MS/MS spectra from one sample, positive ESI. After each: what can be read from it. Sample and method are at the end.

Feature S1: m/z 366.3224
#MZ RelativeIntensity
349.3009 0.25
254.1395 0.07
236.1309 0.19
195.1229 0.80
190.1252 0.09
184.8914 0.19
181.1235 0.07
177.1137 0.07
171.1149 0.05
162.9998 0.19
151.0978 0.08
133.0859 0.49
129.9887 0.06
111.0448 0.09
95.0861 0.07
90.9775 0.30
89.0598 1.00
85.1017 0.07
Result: Best ion formula, uncertain: C19H44NO5+. This ion alone may not settle the call. (p = 0.58). It comes off at 5.4 min.

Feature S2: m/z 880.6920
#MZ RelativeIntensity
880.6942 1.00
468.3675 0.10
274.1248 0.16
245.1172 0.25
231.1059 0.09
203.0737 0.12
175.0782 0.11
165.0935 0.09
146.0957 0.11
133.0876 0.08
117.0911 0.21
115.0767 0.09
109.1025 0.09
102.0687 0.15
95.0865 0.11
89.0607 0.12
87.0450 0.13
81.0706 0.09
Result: No confident match or formula. It comes off at 6.3 min.

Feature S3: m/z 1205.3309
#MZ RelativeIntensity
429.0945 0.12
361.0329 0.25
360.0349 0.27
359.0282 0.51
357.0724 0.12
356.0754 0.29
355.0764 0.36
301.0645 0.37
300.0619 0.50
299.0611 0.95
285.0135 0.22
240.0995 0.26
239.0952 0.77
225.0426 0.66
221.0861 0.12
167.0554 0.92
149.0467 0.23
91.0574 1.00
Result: Likely siloxane background ion. (p = 0.95). It comes off at 6.9 min.

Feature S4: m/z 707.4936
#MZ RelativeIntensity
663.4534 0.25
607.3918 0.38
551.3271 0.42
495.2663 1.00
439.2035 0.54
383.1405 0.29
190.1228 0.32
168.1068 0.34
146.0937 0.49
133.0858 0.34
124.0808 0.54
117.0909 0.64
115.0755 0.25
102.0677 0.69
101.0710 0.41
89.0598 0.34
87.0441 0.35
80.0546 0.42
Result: Unknown. It comes off at 6.8 min.

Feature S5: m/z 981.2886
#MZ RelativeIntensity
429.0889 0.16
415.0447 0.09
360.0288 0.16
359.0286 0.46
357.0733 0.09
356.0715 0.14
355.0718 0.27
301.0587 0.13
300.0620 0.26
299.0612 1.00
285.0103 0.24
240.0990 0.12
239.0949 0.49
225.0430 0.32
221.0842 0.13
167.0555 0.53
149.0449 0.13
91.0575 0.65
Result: Likely siloxane background ion. (p = 0.95). It comes off at 6.8 min.

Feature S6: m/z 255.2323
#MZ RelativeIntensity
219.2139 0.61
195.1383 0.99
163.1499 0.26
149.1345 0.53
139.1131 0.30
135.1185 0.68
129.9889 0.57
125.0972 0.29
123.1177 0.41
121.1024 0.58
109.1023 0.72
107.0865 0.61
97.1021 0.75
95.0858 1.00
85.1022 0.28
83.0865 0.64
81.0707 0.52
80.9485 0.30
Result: Composition C16H31O2+; not identified further. It comes off at 5.1 min.

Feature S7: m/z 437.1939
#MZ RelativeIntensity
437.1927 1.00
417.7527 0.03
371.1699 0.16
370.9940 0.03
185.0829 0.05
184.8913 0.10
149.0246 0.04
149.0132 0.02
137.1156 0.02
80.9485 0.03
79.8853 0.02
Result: Best ion formula, uncertain: C24H30NaO6+. This scan alone may not settle the call. It comes off at 5.3 min.

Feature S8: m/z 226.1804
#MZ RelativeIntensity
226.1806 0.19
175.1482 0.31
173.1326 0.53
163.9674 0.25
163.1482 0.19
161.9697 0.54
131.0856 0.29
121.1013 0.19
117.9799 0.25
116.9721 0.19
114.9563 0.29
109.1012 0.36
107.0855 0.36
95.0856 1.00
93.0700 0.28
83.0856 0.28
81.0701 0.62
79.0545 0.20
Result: Composition C13H24NO2+; not identified further. This scan alone may not settle the call. (p = 0.93). It comes off at 5.8 min.

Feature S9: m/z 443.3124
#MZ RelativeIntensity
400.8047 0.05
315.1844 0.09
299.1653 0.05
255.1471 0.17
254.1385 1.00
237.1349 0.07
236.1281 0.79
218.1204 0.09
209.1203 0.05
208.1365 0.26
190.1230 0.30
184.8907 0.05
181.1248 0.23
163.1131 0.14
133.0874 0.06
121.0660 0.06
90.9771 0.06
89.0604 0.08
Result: Formula candidates: C23H43N2O6+ 0.25. It comes off at 5.2 min.

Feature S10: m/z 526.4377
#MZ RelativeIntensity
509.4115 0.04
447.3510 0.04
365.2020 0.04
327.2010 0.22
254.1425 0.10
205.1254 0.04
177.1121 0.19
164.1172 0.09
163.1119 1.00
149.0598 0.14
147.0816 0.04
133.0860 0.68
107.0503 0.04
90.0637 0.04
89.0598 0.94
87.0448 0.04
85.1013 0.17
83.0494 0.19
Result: No confident match or formula. It comes off at 5.6 min.

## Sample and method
Source: Zea mays
Mass spectrometer: Q-Exactive
Preparation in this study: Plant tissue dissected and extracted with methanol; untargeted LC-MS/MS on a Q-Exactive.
Treatment: untreated control
Material: corn plant tissue
Extract: methanol
Dataset: Corn-Bacillus Interaction V
